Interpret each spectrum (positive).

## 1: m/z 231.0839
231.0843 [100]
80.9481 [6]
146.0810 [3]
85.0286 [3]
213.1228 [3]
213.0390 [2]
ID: Composition C8H16NaO6+; not identified further. Another ion of the same compound would help confirm this. RT = 0.9 min

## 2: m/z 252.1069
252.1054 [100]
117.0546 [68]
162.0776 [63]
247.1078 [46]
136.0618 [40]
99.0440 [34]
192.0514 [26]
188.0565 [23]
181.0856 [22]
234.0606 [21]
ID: By mass alone: 117.0546 C5H9O3+, 99.0440 C5H7O2+. RT = 0.9 min

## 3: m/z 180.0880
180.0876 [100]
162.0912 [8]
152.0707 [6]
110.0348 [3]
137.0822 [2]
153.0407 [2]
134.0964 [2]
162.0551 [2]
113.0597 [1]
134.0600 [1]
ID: Ion C7H10N5O+, likely [M+H]+ of C7H9N5O; structure open. RT = 1.0 min

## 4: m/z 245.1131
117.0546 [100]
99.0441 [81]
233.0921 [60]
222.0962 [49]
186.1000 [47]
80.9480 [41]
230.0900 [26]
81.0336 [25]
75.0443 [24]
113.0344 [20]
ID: Tentative composition C10H17N2O5+. Estimated probability 0.61. RT = 0.9 min.
Annotated peaks: 230.0900 = C9H14N2O5+•; 117.0546 = C5H9O3+; 113.0344 = C4H5N2O2+; 99.0441 = C5H7O2+; 81.0336 = C5H5O+; 75.0443 = C3H7O2+

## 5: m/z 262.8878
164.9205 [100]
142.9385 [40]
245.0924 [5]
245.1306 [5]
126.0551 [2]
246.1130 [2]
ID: Reads as inorganic or metal-containing ion. Estimated probability 0.80. RT = 0.8 min

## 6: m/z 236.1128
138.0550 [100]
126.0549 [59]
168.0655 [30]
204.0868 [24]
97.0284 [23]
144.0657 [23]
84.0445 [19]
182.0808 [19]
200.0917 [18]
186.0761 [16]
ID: Likely Methyl 2-acetamido-2-deoxy-glucopyranoside, COC1OC(CO)C(O)C(O)C1NC(C)=O or a close isomer (C9H17NO6, [M+H]+). Class: Organooxygen compounds. Estimated probability 0.77. RT = 0.8 min.
Annotated peaks: 204.0868 = C8H14NO5+; 200.0917 = C9H14NO4+; 186.0761 = C8H12NO4+; 182.0808 = C9H12NO3+; 168.0655 = C8H10NO3+; 144.0657 = C6H10NO3+; 138.0550 = C7H8NO2+; 126.0549 = C6H8NO2+; 97.0284 = C5H5O2+; 84.0445 = C4H6NO+

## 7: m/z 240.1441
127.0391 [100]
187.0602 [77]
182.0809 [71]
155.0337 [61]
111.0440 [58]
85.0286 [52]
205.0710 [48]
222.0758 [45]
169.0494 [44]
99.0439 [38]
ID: Tentative composition C9H22NO6+. The call may need more than this one scan. Estimated probability 0.79. RT = 0.8 min.
Annotated peaks: 127.0391 = C6H7O3+; 111.0440 = C6H7O2+; 99.0439 = C5H7O2+; 85.0286 = C4H5O2+

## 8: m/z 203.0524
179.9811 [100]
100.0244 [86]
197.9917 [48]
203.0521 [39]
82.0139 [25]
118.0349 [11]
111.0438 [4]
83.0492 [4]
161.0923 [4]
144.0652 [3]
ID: Tentative composition C6H12NaO6+. The call may need more than this one scan. Some main peaks are unassigned, so the spectrum may be mixed. RT = 0.8 min

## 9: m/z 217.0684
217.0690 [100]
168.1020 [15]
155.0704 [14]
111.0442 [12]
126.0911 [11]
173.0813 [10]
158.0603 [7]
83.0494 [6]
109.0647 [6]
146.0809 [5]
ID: Tentative composition C7H14NaO6+. This scan alone may not settle the call. RT = 0.9 min

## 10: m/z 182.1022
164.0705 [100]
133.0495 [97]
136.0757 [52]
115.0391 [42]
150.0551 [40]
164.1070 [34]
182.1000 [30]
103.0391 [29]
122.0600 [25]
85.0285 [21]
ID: Ion C6H16NO5+, likely [M+NH4]+ of C6H12O5; structure open. RT = 1.0 min

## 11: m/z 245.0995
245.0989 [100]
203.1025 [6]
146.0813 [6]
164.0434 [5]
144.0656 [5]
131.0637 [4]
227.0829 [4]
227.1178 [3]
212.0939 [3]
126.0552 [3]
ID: By mass alone: 126.0552 C6H8NO2+. RT = 1.0 min

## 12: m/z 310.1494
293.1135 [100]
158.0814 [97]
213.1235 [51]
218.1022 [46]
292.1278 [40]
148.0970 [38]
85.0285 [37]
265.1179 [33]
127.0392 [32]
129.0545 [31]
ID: Ion C12H24NO8+, likely [M+H]+ of C12H23NO8; structure open. This scan alone may not settle the call. Estimated probability 0.86. RT = 1.0 min.
Annotated peaks: 218.1022 = C9H16NO5+; 158.0814 = C7H12NO3+; 148.0970 = C6H14NO3+; 129.0545 = C6H9O3+; 127.0392 = C6H7O3+; 85.0285 = C4H5O2+
Possible structures for C12H23NO8 [M+H]+ (probability): COC1OC(CC2(CO)NCC(O)C2O)C(O)C(O)C1O (0.06); COC1OC(CN2CC(O)C(O)C2CO)C(O)C(O)C1O (0.04); not listed (0.90)

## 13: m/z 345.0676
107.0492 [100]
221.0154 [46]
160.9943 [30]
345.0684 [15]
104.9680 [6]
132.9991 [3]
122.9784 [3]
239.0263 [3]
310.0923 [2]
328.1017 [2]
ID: Tentative formulas, best first: C11H13N4O9+ (75% of fragment height). The first would be C11H12N4O9 as [M+H]+. Assuming C11H13N4O9+: fragments: 221.0154 C4H5N4O7+, 107.0492 C7H7O+. RT = 1.0 min

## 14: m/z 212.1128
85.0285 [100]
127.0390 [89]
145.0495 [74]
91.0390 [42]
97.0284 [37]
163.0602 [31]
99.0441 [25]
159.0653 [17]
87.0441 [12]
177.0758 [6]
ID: Tentatively Methyl beta-galactoside, COC1OC(CO)C(O)C(O)C1O or a related isomer (C7H14O6, [M+NH4]+). Class: Organooxygen compounds. Estimated probability 0.50. RT = 0.8 min.
Annotated peaks: 177.0758 = C7H13O5+; 163.0602 = C6H11O5+; 159.0653 = C7H11O4+; 145.0495 = C6H9O4+; 127.0390 = C6H7O3+; 99.0441 = C5H7O2+; 97.0284 = C5H5O2+; 91.0390 = C3H7O3+; 87.0441 = C4H7O2+; 85.0285 = C4H5O2+
Possible structures for C7H14O6 [M+NH4]+ (probability): Methyl beta-galactoside, COC1OC(CO)C(O)C(O)C1O (0.50); 1-(5-hydroxy-4-methoxy-1,3-dioxan-2-yl)ethane-1,2-diol, COC1OC(C(O)CO)OCC1O (0.11); not listed (0.39)

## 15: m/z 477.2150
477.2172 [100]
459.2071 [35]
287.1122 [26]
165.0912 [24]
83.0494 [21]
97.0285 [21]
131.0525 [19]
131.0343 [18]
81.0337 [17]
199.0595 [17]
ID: Tentative formulas, best first: C22H39O7P2+ (95% of fragment height). By mass alone: 165.0912 C10H13O2+, 131.0343 C5H7O4+, 97.0285 C5H5O2+, 83.0494 C5H7O+, 81.0337 C5H5O+. RT = 0.9 min

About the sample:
Source given for the study: Ocean Environmental Samples
Instrument: Q Exactive
Method: Q Exactive LC-MS
Dataset: 220420 PlumesBlooms EnvMetabOrbi
Accession: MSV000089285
